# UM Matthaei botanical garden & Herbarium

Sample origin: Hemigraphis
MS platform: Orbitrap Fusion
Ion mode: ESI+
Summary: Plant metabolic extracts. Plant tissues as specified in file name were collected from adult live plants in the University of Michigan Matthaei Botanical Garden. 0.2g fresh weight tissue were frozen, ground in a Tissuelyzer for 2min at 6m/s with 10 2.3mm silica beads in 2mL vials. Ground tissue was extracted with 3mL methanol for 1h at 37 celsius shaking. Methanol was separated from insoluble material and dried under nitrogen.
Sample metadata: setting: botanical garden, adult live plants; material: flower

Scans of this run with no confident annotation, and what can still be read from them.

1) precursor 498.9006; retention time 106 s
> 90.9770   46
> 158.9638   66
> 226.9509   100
Likely salt cluster ion: C7H3O10F6Na6+. Estimated probability 0.96.

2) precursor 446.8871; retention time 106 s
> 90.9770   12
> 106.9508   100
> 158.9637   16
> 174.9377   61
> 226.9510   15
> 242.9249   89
Reads as inorganic or metal-containing ion. Estimated probability 0.80.

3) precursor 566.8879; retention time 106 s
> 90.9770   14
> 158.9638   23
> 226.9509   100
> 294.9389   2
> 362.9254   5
Reads as inorganic or metal-containing ion. Estimated probability 0.80.

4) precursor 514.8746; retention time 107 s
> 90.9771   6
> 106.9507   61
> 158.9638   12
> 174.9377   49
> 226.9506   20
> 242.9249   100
Reads as inorganic or metal-containing ion. Estimated probability 0.80.

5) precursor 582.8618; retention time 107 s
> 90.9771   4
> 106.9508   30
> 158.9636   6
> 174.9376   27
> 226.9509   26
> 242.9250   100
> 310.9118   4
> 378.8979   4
Reads as inorganic or metal-containing ion. Estimated probability 0.80.

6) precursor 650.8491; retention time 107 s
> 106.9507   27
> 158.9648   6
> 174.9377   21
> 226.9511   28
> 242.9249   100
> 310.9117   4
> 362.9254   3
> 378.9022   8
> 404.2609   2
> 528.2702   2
Reads as inorganic or metal-containing ion. Estimated probability 0.80.

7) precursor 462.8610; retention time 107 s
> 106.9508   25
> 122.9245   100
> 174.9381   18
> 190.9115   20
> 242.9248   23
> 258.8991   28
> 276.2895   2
Reads as inorganic or metal-containing ion. Estimated probability 0.80.

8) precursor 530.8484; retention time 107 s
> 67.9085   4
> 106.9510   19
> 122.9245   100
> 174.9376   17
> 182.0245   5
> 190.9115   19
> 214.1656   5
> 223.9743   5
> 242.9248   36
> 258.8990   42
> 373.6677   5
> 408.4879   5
Reads as inorganic or metal-containing ion. Estimated probability 0.80.

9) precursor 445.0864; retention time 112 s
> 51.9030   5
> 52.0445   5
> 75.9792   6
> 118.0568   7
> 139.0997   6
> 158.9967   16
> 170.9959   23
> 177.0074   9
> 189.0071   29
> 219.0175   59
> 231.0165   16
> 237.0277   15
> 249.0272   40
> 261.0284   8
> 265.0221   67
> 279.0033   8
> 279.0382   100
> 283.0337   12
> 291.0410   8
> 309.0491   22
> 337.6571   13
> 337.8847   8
Neutral losses: C6H10O5 to 283.0337, C6H12O6 to 265.0221.

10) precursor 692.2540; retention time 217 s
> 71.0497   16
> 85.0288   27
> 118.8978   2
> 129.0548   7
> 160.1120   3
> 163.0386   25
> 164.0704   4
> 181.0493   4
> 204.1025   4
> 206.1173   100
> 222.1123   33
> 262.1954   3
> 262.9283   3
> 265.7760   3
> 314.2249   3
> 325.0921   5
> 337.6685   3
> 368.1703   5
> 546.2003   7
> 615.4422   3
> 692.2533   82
Formula candidates: C33H42NO15+ (83% of fragment height). Under C33H42NO15+: fragments: 546.2003 C27H32NO11+, 368.1703 C18H26NO7+, 325.0921 C15H17O8+, 222.1123 C12H16NO3+, 206.1173 C12H16NO2+, 204.1025 C12H14NO2+, 164.0704 C9H10NO2+, 129.0548 C6H9O3+, 85.0288 C4H5O2+, 71.0497 C4H7O+.

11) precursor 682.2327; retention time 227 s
> 71.0497   16 <C4H7O+>
> 85.0288   19 <C4H5O2+>
> 97.0287   5 <C5H5O2+>
> 129.0546   10 <C6H9O3+>
> 147.0649   2
> 163.0387   59
> 181.0497   4
> 182.0808   2
> 194.0808   10 <C10H12NO3+>
> 212.0914   100 <C10H14NO4+>
> 307.0795   2
> 325.0908   18 <C15H17O8+>
> 342.8248   2
> 358.1484   5 <C16H24NO8+>
> 374.1422   2
> 496.4516   2
> 536.1771   16 <C25H30NO12+>
Likely formula C31H39NO16 ([M+H]+, ion C31H40NO16+). Estimated probability 0.86.

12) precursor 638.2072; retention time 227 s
> 71.0497   13 <C4H7O+>
> 85.0288   17 <C4H5O2+>
> 97.0288   2
> 129.0545   7 <C6H9O3+>
> 150.0547   5 <C8H8NO2+>
> 163.0387   59
> 168.0652   100 <C8H10NO3+>
> 181.0491   3
> 307.0793   2
> 325.0912   26 <C15H17O8+>
> 492.1490   10 <C23H26NO11+>
Likely formula C29H35NO15 ([M+H]+, ion C29H36NO15+). Estimated probability 0.89.

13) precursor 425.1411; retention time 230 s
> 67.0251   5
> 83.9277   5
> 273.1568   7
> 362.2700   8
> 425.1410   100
Ion formula probably C18H26NaO10+. A better scan would help confirm this.

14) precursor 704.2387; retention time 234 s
> 71.0499   6 <C4H7O+>
> 85.0288   8 <C4H5O2+>
> 129.0550   6 <C6H9O3+>
> 163.0388   100
> 172.9018   4
> 181.0492   8 <C9H9O4+>
> 199.0597   8 <C9H11O5+>
> 217.0700   11 <C9H13O6+>
> 223.1815   5
> 305.7443   4
> 309.0586   5
> 309.0985   6 <C15H17O7+>
> 313.2170   4 <C21H29O2+>
> 325.0913   36 <C15H17O8+>
> 337.6608   5
> 457.6870   5
Ion formula probably C30H42NO18+. Estimated probability 0.77.

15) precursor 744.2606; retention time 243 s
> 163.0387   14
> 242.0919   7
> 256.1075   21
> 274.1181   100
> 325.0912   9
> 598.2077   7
Formula candidates: C35H42N3O15+ (84% of fragment height).

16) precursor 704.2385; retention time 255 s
> 111.0441   5 <C6H7O2+>
> 125.0594   5 <C7H9O2+>
> 153.0548   3
> 163.0388   100
> 167.0335   24 <C8H7O4+>
> 171.0645   15 <C8H11O4+>
> 181.0495   7 <C9H9O4+>
> 199.0599   97 <C9H11O5+>
> 307.0809   3
> 325.0913   41 <C15H17O8+>
> 433.0746   2
> 660.4731   2
Likely formula C30H38O18 ([M+NH4]+, ion C30H42NO18+). Estimated probability 0.90.

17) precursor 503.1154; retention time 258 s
> 66.8976   4
> 80.0359   4
> 91.9492   4
> 101.0586   4
> 130.9584   4 <CNaO6+>
> 303.9063   4
> 323.0516   22 <C16H12NaO6+>
> 327.7628   5
> 341.0620   67 <C16H14NaO7+>
> 485.1095   7
> 503.1151   100 <C22H24NaO12+ precursor>
Likely formula C22H24O12 ([M+Na]+, ion C22H24NaO12+). Another ion of the same compound would help confirm this. Estimated probability 0.78.

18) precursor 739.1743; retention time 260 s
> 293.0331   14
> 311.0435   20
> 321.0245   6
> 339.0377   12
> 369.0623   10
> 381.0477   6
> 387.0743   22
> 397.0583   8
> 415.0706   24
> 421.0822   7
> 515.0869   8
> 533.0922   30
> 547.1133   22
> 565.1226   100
Neutral losses: C12H20O10 to 415.0706.

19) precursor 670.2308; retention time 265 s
> 85.0289   2
> 129.0546   2
> 151.0388   7 <C8H7O3+>
> 153.0544   13 <C8H9O3+>
> 163.0387   100
> 165.0544   4 <C9H9O3+>
> 167.0700   10 <C9H11O3+>
> 181.0499   3
> 183.0650   91 <C9H11O4+>
> 325.0913   34 <C15H17O8+>
Likely formula C30H36O16 ([M+NH4]+, ion C30H40NO16+). A better scan would help confirm this. Estimated probability 0.85.
